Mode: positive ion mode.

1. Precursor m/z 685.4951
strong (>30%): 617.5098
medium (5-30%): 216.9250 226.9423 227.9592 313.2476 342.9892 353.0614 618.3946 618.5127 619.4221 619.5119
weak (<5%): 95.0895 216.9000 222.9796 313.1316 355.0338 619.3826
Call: Likely inorganic or metal-containing ion. A better scan would help confirm this. (p = 0.65). Retention 631 s.

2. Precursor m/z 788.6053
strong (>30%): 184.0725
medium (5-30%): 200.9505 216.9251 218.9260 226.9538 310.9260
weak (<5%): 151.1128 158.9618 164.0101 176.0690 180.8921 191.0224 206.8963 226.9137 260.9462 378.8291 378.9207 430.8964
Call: Ion formula probably C44H85NO8P+. The selected precursor is its M+2 isotope peak. (p = 0.77). Retention 541 s.

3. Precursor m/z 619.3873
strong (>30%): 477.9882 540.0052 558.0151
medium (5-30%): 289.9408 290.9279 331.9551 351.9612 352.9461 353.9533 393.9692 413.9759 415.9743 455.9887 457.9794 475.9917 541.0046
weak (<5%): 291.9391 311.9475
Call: Ion formula C35H55O9+; adduct and structure open. A better scan would help confirm this. Much of the strong signal is not assigned to this ion. Retention 344 s.

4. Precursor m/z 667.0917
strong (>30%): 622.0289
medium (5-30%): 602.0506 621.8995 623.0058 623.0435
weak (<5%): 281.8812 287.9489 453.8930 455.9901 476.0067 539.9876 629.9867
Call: No annotation. Retention 798 s.

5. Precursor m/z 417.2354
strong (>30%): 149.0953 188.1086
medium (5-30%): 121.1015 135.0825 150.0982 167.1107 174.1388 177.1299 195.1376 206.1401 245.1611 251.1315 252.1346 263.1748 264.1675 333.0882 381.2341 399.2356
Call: Fragments with one fitting formula: 121.1015 C9H13+. Retention 227 s.

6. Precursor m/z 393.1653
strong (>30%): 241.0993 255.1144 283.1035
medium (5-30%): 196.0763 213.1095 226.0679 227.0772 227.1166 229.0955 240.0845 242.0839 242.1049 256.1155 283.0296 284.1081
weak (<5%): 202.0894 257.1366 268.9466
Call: Ion formula probably C19H25N2O7+. This ion alone may not settle the call. Retention 202 s.

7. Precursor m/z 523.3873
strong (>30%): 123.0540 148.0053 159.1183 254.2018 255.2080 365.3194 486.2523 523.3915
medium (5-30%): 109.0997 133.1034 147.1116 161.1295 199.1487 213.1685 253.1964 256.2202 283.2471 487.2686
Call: Fragments with one fitting formula: 147.1116 C6H15N2O2+. Retention 302 s.

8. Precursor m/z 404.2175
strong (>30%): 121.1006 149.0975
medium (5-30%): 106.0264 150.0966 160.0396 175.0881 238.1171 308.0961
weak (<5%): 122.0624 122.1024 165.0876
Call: Ion formula probably C19H31N3NaO5+. This ion alone may not settle the call. Retention 177 s.

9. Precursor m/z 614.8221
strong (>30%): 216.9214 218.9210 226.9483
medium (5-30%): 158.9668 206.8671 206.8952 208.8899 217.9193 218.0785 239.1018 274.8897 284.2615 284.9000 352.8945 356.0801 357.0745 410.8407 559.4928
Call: Likely inorganic or metal-containing ion. A better scan would help confirm this. (p = 0.78). Retention 591 s.

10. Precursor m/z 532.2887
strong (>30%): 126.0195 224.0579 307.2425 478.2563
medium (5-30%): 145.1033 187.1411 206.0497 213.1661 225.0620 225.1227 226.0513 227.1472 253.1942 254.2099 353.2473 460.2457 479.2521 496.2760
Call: Ion formula probably C26H46NO8S+. Likely class: Steroids and steroid derivatives. (p = 0.56). Retention 246 s.
Peaks: m/z 496.2760 C26H42NO6S+ loss of 2 H2O; m/z 254.2099 C15H28NO2+; m/z 253.1942 C19H25+; m/z 227.1472 C13H23OS+; m/z 224.0579 C7H14NO5S+; m/z 213.1661 C13H25S+; m/z 206.0497 C7H12NO4S+; m/z 145.1033 C8H17S+; m/z 126.0195 C5H4NO3+
Possible structures for C26H45NO8S [M+H]+ (probability): CC(CCC(=O)NCCS(=O)(=O)O)C1CCC2(O)C3C(O)CC4CC(O)CC(O)C4(C)C3CCC12C 0.07; CCC12CCC(O)CC1C(O)C(O)C1C3CCC(C(C)CCC(=O)NCCS(=O)(=O)O)C3C(O)CC12 0.04; none of these 0.89

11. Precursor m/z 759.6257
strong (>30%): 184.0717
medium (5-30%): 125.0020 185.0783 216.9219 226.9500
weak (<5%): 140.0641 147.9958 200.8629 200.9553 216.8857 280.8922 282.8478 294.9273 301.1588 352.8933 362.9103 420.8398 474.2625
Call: Probably SM 38:1;O2, C43H87N2O6P, as [M+H]+. (p = 0.82). Retention 494 s.
Peaks: m/z 184.0717 C5H15NO4P+

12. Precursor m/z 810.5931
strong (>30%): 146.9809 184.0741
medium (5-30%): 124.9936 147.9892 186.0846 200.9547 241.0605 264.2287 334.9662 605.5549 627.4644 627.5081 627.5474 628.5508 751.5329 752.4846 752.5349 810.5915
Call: Tentatively the lipid PC 38:4 (C46H84NO8P, [M+H]+). (p = 0.65). Retention 475 s.
Peaks: m/z 810.5915 precursor; m/z 751.5329 C43H76O8P+ loss of C3H9N; m/z 605.5549 C39H73O4+; m/z 241.0605 C11H14O4P+

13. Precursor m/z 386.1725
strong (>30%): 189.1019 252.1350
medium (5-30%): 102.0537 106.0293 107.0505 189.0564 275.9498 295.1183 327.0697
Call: Fragments with one fitting formula: 102.0537 C4H8NO2+. Ranked ion formulas (unconfirmed): C18H29NO6P+ (85% of fragment height). Retention 161 s.

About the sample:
Source given for the study: animalia
Mass spectrometer: maXis
Preparation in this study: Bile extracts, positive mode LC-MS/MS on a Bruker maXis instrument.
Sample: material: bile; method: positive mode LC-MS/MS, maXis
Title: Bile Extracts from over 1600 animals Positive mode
